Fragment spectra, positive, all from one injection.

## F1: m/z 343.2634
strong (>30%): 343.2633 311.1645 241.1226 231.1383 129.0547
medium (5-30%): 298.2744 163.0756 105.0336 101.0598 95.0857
By mass alone: 129.0547 C6H9O3+, 101.0598 C5H9O2+, 95.0857 C7H11+. Retention 625 s.

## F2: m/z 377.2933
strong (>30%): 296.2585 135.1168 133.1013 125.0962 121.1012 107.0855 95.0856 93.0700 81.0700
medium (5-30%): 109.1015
By mass alone: 135.1168 C10H15+, 133.1013 C10H13+, 125.0962 C8H13O+, 121.1012 C9H13+, 109.1015 C8H13+, 107.0855 C8H11+, 95.0856 C7H11+, 93.0700 C7H9+, 81.0700 C6H9+. Retention 627 s.

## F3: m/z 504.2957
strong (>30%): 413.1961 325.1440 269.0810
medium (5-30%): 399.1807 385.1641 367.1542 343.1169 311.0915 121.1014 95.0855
By mass alone: 121.1014 C9H13+, 95.0855 C7H11+. Retention 633 s.

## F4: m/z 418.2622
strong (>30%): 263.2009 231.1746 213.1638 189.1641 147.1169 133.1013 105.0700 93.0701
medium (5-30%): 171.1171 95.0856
Formula candidates: C21H40NO5S+ (score 0.65, explains 94%); C24H37ClN3O+ (score 0.15, explains 100%). The first would be C21H39NO5S as [M+H]+. Under C21H40NO5S+: peaks explained: 263.2009 C17H27O2+, 213.1638 C16H21+, 189.1641 C14H21+, 171.1171 C13H15+, 147.1169 C11H15+, 133.1013 C10H13+, 105.0700 C8H9+, 95.0856 C7H11+, 93.0701 C7H9+. Retention 644 s.

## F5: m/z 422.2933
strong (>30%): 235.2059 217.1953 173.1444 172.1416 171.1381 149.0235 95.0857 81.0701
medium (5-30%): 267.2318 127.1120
Best ion formula, uncertain: C21H44NO5S+. Retention 661 s.
Assigned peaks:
  267.2318 = C17H31O2+
  217.1953 = C16H25+
  171.1381 = C10H19O2+
  127.1120 = C8H15O+
  95.0857 = C7H11+
  81.0701 = C6H9+

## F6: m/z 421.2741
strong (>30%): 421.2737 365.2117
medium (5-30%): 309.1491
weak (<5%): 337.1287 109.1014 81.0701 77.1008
Best ion formula, uncertain: C28H37O3+. Retention 677 s.
Assigned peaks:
  421.2737 = C28H37O3+ precursor
  365.2117 = C24H29O3+
  309.1491 = C20H21O3+
  109.1014 = C8H13+
  81.0701 = C6H9+

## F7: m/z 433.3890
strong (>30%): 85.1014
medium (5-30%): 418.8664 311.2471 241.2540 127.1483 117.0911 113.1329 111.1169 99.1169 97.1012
Ion C25H53O5+, likely [M+H]+ of C25H52O5; structure open. Likely class: Organooxygen compounds. A better scan would help confirm this. Retention 720 s.
Assigned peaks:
  127.1483 = C9H19+
  117.0911 = C6H13O2+
  113.1329 = C8H17+
  111.1169 = C8H15+
  99.1169 = C7H15+
  97.1012 = C7H13+
  85.1014 = C6H13+
Ranked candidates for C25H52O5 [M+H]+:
  CCCCCCCCCCCCCOCC(C)OCC(C)OCC(C)OCC(C)O (in silico), p=0.15
  something else, p=0.85

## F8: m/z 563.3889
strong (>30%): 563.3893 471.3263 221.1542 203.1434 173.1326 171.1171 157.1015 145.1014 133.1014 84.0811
By mass alone: 173.1326 C13H17+, 171.1171 C13H15+, 157.1015 C12H13+, 145.1014 C11H13+, 133.1014 C10H13+, 84.0811 C5H10N+. Retention 781 s.

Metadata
Source given for the study: Ocean Environmental Samples
MS platform: Q Exactive
Method: Q Exactive LC-MS
Title: 220420 PlumesBlooms EnvMetabOrbi
